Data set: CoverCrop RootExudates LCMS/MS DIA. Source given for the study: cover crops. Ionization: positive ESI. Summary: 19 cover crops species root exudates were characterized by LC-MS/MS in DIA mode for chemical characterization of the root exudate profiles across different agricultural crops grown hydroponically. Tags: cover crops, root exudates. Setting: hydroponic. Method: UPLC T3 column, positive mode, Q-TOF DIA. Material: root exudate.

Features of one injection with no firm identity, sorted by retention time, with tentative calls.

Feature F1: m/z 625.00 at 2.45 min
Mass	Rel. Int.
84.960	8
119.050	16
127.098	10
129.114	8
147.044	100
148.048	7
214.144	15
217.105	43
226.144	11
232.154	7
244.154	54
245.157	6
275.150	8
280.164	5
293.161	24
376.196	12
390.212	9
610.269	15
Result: Reads as inorganic or metal-containing ion. A better scan would help confirm this.

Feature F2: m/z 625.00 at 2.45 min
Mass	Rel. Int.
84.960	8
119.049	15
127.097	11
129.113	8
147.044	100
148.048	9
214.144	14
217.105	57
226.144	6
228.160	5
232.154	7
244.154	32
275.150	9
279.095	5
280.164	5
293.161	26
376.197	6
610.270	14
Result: Reads as inorganic or metal-containing ion. A better scan would help confirm this.

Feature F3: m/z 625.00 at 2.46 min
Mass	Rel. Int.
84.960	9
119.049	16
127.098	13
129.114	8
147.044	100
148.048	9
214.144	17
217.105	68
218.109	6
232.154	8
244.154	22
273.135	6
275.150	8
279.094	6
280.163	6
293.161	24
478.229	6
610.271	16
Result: Reads as inorganic or metal-containing ion. A better scan would help confirm this.

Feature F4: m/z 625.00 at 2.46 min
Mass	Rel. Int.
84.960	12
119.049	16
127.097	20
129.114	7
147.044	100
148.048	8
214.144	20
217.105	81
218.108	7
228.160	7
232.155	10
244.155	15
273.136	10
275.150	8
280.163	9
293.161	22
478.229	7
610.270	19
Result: Reads as inorganic or metal-containing ion. A better scan would help confirm this.

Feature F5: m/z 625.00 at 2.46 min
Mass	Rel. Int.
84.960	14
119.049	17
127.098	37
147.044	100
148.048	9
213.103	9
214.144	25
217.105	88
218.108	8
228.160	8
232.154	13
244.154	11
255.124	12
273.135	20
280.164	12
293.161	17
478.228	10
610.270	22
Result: Reads as inorganic or metal-containing ion. A better scan would help confirm this.

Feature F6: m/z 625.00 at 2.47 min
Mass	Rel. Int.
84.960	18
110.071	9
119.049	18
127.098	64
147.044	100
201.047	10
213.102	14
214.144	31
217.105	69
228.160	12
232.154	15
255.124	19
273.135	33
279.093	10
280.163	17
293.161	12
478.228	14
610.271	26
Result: Reads as inorganic or metal-containing ion. A better scan would help confirm this.

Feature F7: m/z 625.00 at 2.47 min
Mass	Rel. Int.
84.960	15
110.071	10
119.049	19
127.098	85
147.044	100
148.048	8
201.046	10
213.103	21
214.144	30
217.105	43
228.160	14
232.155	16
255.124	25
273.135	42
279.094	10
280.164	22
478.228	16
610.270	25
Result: Reads as inorganic or metal-containing ion. A better scan would help confirm this.

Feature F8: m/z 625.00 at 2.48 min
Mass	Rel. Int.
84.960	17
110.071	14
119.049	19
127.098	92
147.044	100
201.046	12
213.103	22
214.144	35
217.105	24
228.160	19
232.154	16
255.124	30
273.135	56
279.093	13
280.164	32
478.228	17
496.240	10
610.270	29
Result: Reads as inorganic or metal-containing ion. A better scan would help confirm this.

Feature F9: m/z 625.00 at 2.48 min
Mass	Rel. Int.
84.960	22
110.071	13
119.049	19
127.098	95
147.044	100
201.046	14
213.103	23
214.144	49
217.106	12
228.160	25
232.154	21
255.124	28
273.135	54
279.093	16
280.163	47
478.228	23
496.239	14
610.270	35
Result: Reads as inorganic or metal-containing ion. A better scan would help confirm this.

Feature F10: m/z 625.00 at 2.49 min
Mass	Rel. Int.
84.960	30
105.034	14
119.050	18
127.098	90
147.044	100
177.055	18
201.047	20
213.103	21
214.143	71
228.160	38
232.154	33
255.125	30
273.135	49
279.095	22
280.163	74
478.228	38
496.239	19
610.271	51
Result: Reads as inorganic or metal-containing ion. A better scan would help confirm this.

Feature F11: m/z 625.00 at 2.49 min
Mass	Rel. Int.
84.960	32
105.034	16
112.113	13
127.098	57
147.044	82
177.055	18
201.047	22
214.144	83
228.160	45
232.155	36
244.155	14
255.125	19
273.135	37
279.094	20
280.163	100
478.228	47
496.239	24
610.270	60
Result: Reads as inorganic or metal-containing ion. A better scan would help confirm this.

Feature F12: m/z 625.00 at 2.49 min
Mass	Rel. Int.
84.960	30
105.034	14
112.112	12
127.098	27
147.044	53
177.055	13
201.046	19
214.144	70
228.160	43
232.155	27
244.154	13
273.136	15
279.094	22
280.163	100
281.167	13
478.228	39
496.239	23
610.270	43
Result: Reads as inorganic or metal-containing ion. A better scan would help confirm this.

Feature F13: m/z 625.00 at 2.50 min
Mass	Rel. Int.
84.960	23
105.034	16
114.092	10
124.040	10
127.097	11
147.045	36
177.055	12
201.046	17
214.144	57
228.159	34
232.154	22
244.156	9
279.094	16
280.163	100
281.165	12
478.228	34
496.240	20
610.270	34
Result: Reads as inorganic or metal-containing ion. A better scan would help confirm this.

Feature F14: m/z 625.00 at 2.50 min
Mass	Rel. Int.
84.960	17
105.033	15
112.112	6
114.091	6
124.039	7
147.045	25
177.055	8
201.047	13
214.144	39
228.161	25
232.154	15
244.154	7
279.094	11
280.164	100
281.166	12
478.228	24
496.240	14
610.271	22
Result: Reads as inorganic or metal-containing ion. A better scan would help confirm this.

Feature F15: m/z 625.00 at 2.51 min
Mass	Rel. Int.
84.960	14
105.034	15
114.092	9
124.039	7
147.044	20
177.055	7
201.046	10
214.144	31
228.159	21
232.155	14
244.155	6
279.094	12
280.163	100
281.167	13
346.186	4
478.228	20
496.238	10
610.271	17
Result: Reads as inorganic or metal-containing ion. A better scan would help confirm this.

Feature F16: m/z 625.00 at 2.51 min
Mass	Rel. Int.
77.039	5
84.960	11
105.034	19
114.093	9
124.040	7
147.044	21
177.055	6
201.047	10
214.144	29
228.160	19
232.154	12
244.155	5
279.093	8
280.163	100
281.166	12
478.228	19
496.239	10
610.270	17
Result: Reads as inorganic or metal-containing ion. A better scan would help confirm this.

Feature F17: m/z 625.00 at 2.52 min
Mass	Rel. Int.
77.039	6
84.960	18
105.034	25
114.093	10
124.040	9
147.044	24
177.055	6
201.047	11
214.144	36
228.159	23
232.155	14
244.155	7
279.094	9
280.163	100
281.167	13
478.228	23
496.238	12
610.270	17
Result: Reads as inorganic or metal-containing ion. A better scan would help confirm this.

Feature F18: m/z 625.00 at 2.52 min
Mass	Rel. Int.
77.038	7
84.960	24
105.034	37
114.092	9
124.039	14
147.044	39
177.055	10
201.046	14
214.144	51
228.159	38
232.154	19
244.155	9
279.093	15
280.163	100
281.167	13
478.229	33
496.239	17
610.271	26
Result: Reads as inorganic or metal-containing ion. A better scan would help confirm this.

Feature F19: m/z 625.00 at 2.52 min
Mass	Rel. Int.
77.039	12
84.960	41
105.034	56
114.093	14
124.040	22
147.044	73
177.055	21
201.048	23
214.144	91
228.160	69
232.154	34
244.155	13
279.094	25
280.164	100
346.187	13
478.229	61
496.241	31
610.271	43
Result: Reads as inorganic or metal-containing ion. A better scan would help confirm this.

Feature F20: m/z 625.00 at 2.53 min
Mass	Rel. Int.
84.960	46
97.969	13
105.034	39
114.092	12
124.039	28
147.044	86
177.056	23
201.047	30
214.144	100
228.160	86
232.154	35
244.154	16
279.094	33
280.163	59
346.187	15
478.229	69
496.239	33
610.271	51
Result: Reads as inorganic or metal-containing ion. A better scan would help confirm this.

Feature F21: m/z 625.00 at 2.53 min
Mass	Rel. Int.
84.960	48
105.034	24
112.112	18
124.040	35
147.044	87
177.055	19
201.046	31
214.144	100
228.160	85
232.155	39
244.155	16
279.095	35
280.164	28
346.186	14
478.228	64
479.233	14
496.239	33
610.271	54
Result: Reads as inorganic or metal-containing ion. A better scan would help confirm this.

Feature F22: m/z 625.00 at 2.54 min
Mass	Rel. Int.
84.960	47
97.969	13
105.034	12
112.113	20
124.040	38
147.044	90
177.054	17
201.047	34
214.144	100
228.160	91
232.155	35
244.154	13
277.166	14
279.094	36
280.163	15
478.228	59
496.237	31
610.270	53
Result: Reads as inorganic or metal-containing ion. A better scan would help confirm this.

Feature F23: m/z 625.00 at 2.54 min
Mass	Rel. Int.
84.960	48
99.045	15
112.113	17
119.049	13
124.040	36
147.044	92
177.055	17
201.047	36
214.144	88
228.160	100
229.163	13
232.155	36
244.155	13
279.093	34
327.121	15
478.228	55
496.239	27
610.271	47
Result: Reads as inorganic or metal-containing ion. A better scan would help confirm this.

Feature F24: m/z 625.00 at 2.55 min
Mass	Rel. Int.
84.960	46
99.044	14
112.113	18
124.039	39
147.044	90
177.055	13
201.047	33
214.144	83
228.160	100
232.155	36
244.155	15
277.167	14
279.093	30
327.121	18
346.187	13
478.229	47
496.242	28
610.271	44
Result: Reads as inorganic or metal-containing ion. A better scan would help confirm this.

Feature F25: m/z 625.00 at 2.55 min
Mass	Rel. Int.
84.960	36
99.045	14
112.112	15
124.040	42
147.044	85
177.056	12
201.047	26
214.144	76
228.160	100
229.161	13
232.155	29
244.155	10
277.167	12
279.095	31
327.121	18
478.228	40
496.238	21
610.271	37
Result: Reads as inorganic or metal-containing ion. A better scan would help confirm this.
